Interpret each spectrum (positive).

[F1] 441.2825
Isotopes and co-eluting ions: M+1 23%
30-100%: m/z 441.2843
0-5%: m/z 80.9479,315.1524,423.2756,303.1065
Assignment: Composition C22H42NaO7+; not identified further. This ion alone may not settle the call. Eluted at 15.8 min. Collision energy 32.

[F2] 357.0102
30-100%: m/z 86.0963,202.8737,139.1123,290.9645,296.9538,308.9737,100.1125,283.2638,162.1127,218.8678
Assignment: Likely inorganic or metal-containing ion. The spectrum may be mixed. Eluted at 15.8 min. Collision energy 32.

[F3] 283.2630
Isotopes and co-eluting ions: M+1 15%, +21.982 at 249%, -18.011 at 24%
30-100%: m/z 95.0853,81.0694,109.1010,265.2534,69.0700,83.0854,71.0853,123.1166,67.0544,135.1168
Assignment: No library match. No confident formula. Mass differences fit H2O to 265.2534. By mass alone: 123.1166 C9H15+, 109.1010 C8H13+, 95.0853 C7H11+, 83.0854 C6H11+, 81.0694 C6H9+, 71.0853 C5H11+, 69.0700 C5H9+, 67.0544 C5H7+. Eluted at 15.8 min. Collision energy 32.

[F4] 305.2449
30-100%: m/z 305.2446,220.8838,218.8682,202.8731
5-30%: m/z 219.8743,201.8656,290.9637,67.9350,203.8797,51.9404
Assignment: Composition C18H34NaO2+; not identified further. This ion alone may not settle the call. Much of the strong signal is not assigned to this ion. The spectrum may be mixed. Eluted at 15.7 min. Collision energy 32.

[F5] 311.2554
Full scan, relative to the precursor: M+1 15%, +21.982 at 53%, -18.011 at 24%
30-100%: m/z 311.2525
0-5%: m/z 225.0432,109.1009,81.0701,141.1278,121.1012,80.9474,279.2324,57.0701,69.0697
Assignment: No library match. No confident formula. By mass alone: 109.1009 C8H13+, 81.0701 C6H9+, 69.0697 C5H9+, 57.0701 C4H9+. Eluted at 15.8 min. Collision energy 32.

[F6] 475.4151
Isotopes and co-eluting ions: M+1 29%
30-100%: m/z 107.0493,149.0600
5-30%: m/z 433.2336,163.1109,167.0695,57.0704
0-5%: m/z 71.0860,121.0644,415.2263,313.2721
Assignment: Likely octadecyl 3-(3-tert-butyl-4-hydroxyphenyl)propanoate, CCCCCCCCCCCCCCCCCCOC(=O)CCc1ccc(O)c(C(C)(C)C)c1 or a close isomer (C31H54O3, [M+H]+). Likely class: Fatty Acyls. Eluted at 15.8 min. Collision energy 32.
Peak formulas, by exact mass: 167.0695 C9H11O3+; 163.1109 C11H15O+; 149.0600 C9H9O2+; 107.0493 C7H7O+; 71.0860 C5H11+; 57.0704 C4H9+
Structure candidates for C31H54O3 [M+H]+, most likely first: octadecyl 3-(3-tert-butyl-4-hydroxyphenyl)propanoate, CCCCCCCCCCCCCCCCCCOC(=O)CCc1ccc(O)c(C(C)(C)C)c1 (0.71); tetradecyl 3-(3,5-ditert-butyl-4-hydroxyphenyl)propanoate, CCCCCCCCCCCCCCOC(=O)CCc1cc(C(C)(C)C)c(O)c(C(C)(C)C)c1 (0.04); none of these (0.25)

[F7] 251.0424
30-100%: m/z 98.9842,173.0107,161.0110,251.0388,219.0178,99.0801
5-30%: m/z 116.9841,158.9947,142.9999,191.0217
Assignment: Likely metal adduct ion. The spectrum may be mixed. Eluted at 15.8 min. Collision energy 32.

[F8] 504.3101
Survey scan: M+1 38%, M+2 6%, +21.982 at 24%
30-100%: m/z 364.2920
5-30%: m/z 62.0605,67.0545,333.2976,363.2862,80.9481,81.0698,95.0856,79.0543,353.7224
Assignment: Composition C25H47NO7P+; not identified further. This scan alone may not settle the call. Eluted at 15.7 min. Collision energy 32.

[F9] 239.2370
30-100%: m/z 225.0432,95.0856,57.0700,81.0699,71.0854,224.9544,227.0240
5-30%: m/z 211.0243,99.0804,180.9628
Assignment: Composition C16H31O+; not identified further. This scan alone may not settle the call. The spectrum may be mixed. Eluted at 15.7 min. Collision energy 32.

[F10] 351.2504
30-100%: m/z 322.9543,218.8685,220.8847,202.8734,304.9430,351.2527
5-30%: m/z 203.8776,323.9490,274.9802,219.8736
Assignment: Tentative composition C19H36NaO4+. This ion alone may not settle the call. Much of the strong signal is not assigned to this ion. The spectrum may be mixed. Eluted at 15.8 min. Collision energy 32.

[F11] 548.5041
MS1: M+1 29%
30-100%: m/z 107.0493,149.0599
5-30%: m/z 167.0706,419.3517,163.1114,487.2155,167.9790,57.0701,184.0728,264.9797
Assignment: Likely Irganox 1076, CCCCCCCCCCCCCCCCCCOC(=O)CCc1cc(C(C)(C)C)c(O)c(C(C)(C)C)c1 or a close isomer (C35H62O3, [M+NH4]+). Likely class: Fatty Acyls. Eluted at 15.7 min. Collision energy 32.
Peak formulas, by exact mass: 419.3517 C27H47O3+; 167.0706 C9H11O3+; 163.1114 C11H15O+; 149.0599 C9H9O2+; 107.0493 C7H7O+; 57.0701 C4H9+
Structure candidates for C35H62O3 [M+NH4]+, most likely first: Irganox 1076, CCCCCCCCCCCCCCCCCCOC(=O)CCc1cc(C(C)(C)C)c(O)c(C(C)(C)C)c1 (0.80); none of these (0.20)

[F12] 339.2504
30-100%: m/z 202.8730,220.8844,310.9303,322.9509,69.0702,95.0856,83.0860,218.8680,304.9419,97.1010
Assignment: Tentative composition C18H36NaO4+. This ion alone may not settle the call. The spectrum may be mixed. Eluted at 15.8 min. Collision energy 32.

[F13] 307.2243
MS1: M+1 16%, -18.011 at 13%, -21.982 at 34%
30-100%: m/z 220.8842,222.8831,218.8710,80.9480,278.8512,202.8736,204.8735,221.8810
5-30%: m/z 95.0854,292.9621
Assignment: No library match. No confident formula. By mass alone: 95.0854 C7H11+. Eluted at 15.8 min. Collision energy 32.

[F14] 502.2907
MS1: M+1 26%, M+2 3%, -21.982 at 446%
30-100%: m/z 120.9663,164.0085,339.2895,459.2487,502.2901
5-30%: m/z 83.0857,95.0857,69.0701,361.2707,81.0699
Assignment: Composition C23H46NNaO7P+; not identified further. Eluted at 15.7 min. Collision energy 32.
Peak formulas, by exact mass: 502.2901 precursor; 459.2487 C21H41NaO7P+ loss of C2H5N; 361.2707 C21H38NaO3+; 339.2895 C21H39O3+; 164.0085 C2H8NNaO4P+; 95.0857 C7H11+; 83.0857 C6H11+; 81.0699 C6H9+; 69.0701 C5H9+

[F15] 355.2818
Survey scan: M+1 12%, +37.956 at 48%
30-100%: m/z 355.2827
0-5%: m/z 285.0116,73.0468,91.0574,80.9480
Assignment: Likely siloxane background ion. Eluted at 15.7 min. Collision energy 32.

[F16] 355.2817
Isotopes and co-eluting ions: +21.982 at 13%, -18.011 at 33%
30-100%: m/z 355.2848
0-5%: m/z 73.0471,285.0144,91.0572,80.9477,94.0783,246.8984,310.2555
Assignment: Likely siloxane background ion. Eluted at 15.8 min. Collision energy 32.

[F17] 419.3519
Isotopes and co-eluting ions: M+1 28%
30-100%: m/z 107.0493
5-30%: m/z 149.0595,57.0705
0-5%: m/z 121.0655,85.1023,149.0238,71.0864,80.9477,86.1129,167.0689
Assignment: Ion C27H47O3+, likely [M+H]+ of C27H46O3; structure open. Likely class: Fatty Acyls. Eluted at 15.8 min. Collision energy 32.
Peak formulas, by exact mass: 149.0595 C9H9O2+; 121.0655 C8H9O+; 107.0493 C7H7O+; 71.0864 C5H11+; 57.0705 C4H9+
Structure candidates for C27H46O3 [M+H]+, most likely first: octadecyl 3-(4-hydroxyphenyl)propanoate, CCCCCCCCCCCCCCCCCCOC(=O)CCc1ccc(O)cc1 (0.29); none of these (0.71)

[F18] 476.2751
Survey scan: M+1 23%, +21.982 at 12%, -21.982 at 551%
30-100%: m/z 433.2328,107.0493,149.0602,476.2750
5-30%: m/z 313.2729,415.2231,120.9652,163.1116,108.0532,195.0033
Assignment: Likely the lipid LPE 16:0 (C21H44NO7P, [M+Na]+). Eluted at 15.8 min. Collision energy 32.
Peak formulas, by exact mass: 476.2750 precursor; 433.2328 C19H39NaO7P+ loss of C2H5N; 415.2231 C19H37NaO6P+ loss of C2H7NO; 313.2729 C19H37O3+; 195.0033 C3H9NaO6P+; 163.1116 C11H15O+; 149.0602 C9H9O2+; 107.0493 C7H7O+

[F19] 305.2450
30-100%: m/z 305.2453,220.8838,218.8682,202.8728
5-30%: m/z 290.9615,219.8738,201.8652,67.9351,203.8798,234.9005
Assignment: Composition C18H34NaO2+; not identified further. This ion alone may not settle the call. Much of the strong signal is not assigned to this ion. The spectrum may be mixed. Eluted at 15.8 min. Collision energy 32.

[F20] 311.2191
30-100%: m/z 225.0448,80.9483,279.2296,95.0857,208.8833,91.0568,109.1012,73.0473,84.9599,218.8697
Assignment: Tentative composition C16H32NaO4+. This scan alone may not settle the call. The spectrum may be mixed. Eluted at 15.8 min. Collision energy 32.

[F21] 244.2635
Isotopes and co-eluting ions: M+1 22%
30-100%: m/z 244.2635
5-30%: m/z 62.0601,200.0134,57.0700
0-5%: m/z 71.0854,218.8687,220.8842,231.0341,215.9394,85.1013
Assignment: Ion C15H34NO+, likely [M+H]+ of C15H33NO; structure open. Eluted at 15.7 min. Collision energy 32.

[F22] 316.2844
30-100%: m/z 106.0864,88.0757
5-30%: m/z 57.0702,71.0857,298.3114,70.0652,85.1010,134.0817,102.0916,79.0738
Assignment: Ion C18H38NO3+, likely [M+H]+ of C18H37NO3; structure open. The spectrum may be mixed. Eluted at 15.8 min. Collision energy 32.
Peak formulas, by exact mass: 134.0817 C5H12NO3+; 106.0864 C4H12NO2+; 102.0916 C5H12NO+; 88.0757 C4H10NO+; 85.1010 C6H13+; 71.0857 C5H11+; 70.0652 C4H8N+; 57.0702 C4H9+
Structure candidates for C18H37NO3 [M+H]+, most likely first: N,N-bis(2-hydroxyethyl)tetradecanamide, CCCCCCCCCCCCCC(=O)N(CCO)CCO (0.25); none of these (0.75)

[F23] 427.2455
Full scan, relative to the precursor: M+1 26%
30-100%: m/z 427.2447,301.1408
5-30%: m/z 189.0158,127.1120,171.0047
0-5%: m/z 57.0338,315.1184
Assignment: Ion C24H36NaO5+, likely [M+Na]+ of C24H36O5; structure open. Eluted at 15.7 min. Collision energy 32.
Peak formulas, by exact mass: 427.2447 precursor; 301.1408 C16H22NaO4+; 189.0158 C8H6NaO4+; 127.1120 C8H15O+; 57.0338 C3H5O+
Structure candidates for C24H36O5 [M+Na]+, most likely first: 2-O-octanoyl 1-O-octyl benzene-1,2-dicarboxylate, CCCCCCCCOC(=O)c1ccccc1C(=O)OC(=O)CCCCCCC (0.11); CCCCC(CC)COC(=O)c1ccccc1C(=O)OCC(CC)CCC(C)=O (in silico) (0.06); none of these (0.83)

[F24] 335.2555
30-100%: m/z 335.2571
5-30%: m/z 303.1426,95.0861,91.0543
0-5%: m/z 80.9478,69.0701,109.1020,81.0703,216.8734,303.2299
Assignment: Tentative composition C21H35O3+. The spectrum may be mixed. Eluted at 15.8 min. Collision energy 32.

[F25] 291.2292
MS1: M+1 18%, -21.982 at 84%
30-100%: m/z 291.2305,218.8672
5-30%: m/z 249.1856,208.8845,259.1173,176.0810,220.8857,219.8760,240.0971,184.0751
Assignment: Composition C17H32NaO2+; not identified further. This ion alone may not settle the call. Eluted at 15.8 min. Collision energy 32.

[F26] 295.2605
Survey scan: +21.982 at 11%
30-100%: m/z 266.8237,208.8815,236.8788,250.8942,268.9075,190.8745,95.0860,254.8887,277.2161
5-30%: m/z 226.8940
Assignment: Likely inorganic or metal-containing ion. Eluted at 15.8 min. Collision energy 32.

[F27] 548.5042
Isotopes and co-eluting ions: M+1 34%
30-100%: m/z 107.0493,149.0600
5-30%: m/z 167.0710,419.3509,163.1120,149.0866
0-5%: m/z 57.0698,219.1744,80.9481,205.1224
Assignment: Likely Irganox 1076, CCCCCCCCCCCCCCCCCCOC(=O)CCc1cc(C(C)(C)C)c(O)c(C(C)(C)C)c1 or a close isomer (C35H62O3, [M+NH4]+). Likely class: Fatty Acyls. Eluted at 15.8 min. Collision energy 32.
Peak formulas, by exact mass: 419.3509 C27H47O3+; 219.1744 C15H23O+; 167.0710 C9H11O3+; 163.1120 C11H15O+; 149.0600 C9H9O2+; 107.0493 C7H7O+; 57.0698 C4H9+
Structure candidates for C35H62O3 [M+NH4]+, most likely first: Irganox 1076, CCCCCCCCCCCCCCCCCCOC(=O)CCc1cc(C(C)(C)C)c(O)c(C(C)(C)C)c1 (0.83); none of these (0.17)

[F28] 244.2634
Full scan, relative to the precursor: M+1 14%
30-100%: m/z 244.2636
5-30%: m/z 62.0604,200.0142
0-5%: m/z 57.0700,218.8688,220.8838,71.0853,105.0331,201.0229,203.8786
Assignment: Ion C15H34NO+, likely [M+H]+ of C15H33NO; structure open. Eluted at 15.8 min. Collision energy 32.

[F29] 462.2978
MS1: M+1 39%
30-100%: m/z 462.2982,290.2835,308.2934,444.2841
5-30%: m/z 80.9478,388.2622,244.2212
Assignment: Composition C23H45NO6P+; not identified further. This scan alone may not settle the call. Eluted at 15.8 min. Collision energy 32.

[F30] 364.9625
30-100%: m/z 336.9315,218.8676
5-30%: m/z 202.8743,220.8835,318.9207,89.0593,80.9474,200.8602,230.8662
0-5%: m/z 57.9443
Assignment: Likely inorganic or metal-containing ion. The spectrum may be mixed. Eluted at 15.8 min. Collision energy 32.

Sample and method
Organism: Homo sapiens
Acquired on: Thermo Q Exactive HF-X Orbitrap
Sample: material: seminal plasma; birth outcome: Not-live birth; clinical group: low semen quality; chromatography: Reversed phase; Acquity UPLC HSS T3 C18 (100 x 2.1mm, 1.8um); seminal quality: LSQ
Project: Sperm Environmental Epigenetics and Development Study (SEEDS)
